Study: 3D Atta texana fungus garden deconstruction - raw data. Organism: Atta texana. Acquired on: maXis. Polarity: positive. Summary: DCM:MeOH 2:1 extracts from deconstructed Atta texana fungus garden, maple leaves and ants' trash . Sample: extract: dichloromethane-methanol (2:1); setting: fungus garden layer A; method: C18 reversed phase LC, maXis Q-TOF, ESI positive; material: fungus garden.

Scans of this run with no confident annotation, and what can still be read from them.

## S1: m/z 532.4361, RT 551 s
[MZ 143.0856 | y 32 | annotation C11H11+; MZ 189.0900 | y 29; MZ 191.1089 | y 26; MZ 227.1077 | y 9; MZ 250.2542 | y 9; MZ 262.2531 | y 100 | annotation C18H32N+; MZ 263.2530 | y 17; MZ 272.2523 | y 7; MZ 280.2595 | y 21; MZ 329.2509 | y 8]
Which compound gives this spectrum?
Best ion formula, uncertain: C33H58NO4+.

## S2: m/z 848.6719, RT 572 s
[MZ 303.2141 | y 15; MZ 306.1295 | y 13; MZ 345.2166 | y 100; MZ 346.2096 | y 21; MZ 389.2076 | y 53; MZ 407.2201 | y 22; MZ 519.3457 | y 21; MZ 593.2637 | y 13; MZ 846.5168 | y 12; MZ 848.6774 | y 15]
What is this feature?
Formula: undetermined. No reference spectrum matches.

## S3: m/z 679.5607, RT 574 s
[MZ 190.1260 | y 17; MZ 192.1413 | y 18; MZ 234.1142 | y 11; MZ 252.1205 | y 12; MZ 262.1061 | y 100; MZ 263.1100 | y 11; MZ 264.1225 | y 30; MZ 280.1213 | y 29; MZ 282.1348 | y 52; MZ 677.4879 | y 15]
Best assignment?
Formula: undetermined. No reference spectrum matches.

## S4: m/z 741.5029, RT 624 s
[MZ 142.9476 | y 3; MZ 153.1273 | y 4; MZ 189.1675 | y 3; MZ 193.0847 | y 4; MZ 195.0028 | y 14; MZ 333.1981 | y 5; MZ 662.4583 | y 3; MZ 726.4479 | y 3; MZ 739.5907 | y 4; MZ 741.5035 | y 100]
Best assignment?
Best ion formula, uncertain: C39H75NaO9P+.
